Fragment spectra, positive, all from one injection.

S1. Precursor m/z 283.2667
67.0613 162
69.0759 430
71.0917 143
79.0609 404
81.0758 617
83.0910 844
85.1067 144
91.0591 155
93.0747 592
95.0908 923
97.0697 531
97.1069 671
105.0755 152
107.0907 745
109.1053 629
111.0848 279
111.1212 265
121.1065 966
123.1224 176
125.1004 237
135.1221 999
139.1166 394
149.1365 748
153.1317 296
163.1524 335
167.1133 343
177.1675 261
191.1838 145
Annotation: Tentative composition C18H35O2+. This scan alone may not settle the call. Much of the strong signal is not assigned to this ion. Elutes at 7.2 min.

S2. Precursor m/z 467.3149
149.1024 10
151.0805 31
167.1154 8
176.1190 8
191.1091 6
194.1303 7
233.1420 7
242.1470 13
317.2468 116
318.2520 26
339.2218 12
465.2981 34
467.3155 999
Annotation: Tentative composition C28H44NaO4+. This scan alone may not settle the call. Elutes at 7.2 min.

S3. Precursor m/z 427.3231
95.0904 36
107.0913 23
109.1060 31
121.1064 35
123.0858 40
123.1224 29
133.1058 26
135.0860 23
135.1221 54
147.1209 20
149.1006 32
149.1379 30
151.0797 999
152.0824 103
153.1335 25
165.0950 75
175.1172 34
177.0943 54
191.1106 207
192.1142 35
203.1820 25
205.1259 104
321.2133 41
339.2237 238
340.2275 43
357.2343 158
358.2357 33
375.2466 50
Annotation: Ion C28H43O3+, likely [M+H]+ of C28H42O3; structure open. Much of the strong signal is not assigned to this ion. Elutes at 7.2 min.

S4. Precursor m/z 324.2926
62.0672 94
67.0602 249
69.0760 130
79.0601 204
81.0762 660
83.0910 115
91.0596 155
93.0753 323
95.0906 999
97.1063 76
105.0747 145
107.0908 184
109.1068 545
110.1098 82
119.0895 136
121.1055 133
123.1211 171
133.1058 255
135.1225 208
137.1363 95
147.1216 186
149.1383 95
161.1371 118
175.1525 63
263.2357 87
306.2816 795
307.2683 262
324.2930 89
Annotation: Neutral losses: NH3 to 307.2683, H2O to 306.2816. Tentative composition C20H38NO2+. This scan alone may not settle the call. Much of the strong signal is not assigned to this ion. Elutes at 7.2 min.

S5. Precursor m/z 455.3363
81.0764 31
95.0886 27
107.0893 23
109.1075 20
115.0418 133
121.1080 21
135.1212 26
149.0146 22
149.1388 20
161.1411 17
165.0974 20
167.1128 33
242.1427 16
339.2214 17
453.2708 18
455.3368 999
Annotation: Tentative composition C24H48NaO6+. This scan alone may not settle the call. Elutes at 7.3 min.

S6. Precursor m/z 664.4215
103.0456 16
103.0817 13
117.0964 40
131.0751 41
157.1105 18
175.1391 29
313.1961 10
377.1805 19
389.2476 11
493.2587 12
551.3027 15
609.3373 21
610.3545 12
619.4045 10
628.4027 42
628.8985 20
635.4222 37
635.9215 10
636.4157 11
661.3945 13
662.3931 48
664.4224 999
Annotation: Neutral losses: 2 H2O to 628.4027, CH3NO to 619.4045. Elutes at 7.5 min.

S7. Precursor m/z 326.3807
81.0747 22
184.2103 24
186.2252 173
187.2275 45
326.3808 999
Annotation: Tentative composition C22H48N+. Elutes at 7.5 min.

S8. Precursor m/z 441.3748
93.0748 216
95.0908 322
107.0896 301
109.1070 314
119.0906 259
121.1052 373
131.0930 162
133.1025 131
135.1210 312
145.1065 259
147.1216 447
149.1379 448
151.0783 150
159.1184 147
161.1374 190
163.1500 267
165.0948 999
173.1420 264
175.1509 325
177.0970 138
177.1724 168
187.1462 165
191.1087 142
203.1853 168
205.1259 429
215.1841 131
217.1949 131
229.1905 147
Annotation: Tentative composition C30H49O2+. Much of the strong signal is not assigned to this ion. Elutes at 7.6 min.

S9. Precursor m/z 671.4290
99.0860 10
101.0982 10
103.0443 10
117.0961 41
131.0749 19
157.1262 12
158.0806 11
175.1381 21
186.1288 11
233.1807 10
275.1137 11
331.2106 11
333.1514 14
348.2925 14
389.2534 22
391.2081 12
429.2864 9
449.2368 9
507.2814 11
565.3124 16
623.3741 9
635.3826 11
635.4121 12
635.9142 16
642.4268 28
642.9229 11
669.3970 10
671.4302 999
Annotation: Neutral losses: 2 H2O to 635.4121. Fragments with one fitting formula: 101.0982 C6H13O+. Elutes at 7.7 min.

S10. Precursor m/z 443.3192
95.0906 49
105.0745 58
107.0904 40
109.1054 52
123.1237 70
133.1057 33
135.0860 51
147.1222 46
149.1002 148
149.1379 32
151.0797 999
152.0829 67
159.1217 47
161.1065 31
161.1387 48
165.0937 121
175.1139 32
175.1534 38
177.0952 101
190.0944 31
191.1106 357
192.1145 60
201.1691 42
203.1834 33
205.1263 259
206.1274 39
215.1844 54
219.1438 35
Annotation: Tentative composition C28H43O4+. This scan alone may not settle the call. Much of the strong signal is not assigned to this ion. Elutes at 7.9 min.

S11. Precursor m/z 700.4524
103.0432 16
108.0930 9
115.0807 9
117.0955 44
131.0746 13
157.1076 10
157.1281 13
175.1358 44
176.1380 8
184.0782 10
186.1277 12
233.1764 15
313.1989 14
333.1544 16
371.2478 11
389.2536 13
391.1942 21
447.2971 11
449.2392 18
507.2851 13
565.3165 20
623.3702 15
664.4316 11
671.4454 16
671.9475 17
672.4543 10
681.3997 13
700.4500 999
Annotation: Neutral losses: CO to 672.4543, 2 H2O to 664.4316. Elutes at 7.9 min.

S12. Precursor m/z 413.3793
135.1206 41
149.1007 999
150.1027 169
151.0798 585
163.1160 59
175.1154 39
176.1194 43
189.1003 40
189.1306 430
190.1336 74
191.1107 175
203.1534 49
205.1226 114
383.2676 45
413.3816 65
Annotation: Tentative composition C29H49O+. This scan alone may not settle the call. Much of the strong signal is not assigned to this ion. Elutes at 8.0 min.

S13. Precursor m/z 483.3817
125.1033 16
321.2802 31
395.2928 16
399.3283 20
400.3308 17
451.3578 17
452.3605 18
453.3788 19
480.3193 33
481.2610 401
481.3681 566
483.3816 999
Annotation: Tentative composition C30H52NaO3+. This scan alone may not settle the call. Elutes at 8.1 min.

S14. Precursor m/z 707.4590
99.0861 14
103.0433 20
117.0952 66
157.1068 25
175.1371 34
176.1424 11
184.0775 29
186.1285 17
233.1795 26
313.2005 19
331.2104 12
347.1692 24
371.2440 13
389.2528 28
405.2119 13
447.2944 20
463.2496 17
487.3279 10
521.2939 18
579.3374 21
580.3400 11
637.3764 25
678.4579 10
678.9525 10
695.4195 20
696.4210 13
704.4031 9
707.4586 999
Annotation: Tentative composition C34H68NaO13+. This scan alone may not settle the call. Elutes at 8.1 min.

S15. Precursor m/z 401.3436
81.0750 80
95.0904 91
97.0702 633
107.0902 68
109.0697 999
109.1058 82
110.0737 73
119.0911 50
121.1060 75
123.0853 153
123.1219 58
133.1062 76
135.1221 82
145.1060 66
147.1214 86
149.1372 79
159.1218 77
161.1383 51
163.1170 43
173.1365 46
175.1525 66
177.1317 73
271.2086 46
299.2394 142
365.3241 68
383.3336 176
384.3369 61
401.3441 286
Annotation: Neutral losses: H2O to 383.3336. Ion C27H45O2+, likely [M+H]+ of C27H44O2; structure open. Much of the strong signal is not assigned to this ion. Elutes at 8.2 min.

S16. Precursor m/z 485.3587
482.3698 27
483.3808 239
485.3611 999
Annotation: Tentative composition C29H50NaO4+. Another ion of the same compound would help confirm this. Elutes at 8.3 min.

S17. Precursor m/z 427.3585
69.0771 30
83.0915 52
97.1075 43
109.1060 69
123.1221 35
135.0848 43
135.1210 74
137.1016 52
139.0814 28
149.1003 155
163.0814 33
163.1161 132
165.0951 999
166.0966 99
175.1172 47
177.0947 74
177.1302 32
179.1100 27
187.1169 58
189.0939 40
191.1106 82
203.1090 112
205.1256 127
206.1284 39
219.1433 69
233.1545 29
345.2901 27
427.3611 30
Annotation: Tentative composition C29H47O2+. This scan alone may not settle the call. Much of the strong signal is not assigned to this ion. Elutes at 8.3 min.

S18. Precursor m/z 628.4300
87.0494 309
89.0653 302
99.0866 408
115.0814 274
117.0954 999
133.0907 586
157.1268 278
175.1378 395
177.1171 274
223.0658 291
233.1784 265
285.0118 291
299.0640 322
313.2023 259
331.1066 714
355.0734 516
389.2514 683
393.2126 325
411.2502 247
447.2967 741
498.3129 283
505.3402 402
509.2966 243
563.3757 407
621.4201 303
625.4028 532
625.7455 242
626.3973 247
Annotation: Reads as siloxane background ion. This scan alone may not settle the call. Estimated probability 0.93. Elutes at 9.0 min.

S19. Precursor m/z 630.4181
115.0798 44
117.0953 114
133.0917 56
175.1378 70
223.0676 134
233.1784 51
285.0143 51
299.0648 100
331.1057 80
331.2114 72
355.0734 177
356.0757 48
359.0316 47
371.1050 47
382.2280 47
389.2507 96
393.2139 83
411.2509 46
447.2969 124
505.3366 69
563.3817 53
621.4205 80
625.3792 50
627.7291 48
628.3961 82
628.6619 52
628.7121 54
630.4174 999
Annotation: Reads as siloxane background ion. This scan alone may not settle the call. Estimated probability 0.93. Elutes at 9.0 min.

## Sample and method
Species: Mus musculus
MS platform: impact
Study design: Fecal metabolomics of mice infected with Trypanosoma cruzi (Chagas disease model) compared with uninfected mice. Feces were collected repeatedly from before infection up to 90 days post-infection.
Treatment: Trypanosoma cruzi infection (CL+Luc)
Time: day 35 post-infection
Infection phase: post
Method: LC-MS C18 positive ESI, maXis Impact
Latitude and longitude as deposited: 32.84 N, 117.26 W
Extract: 50% methanol
Health: Chagas disease (infected)
Material: feces
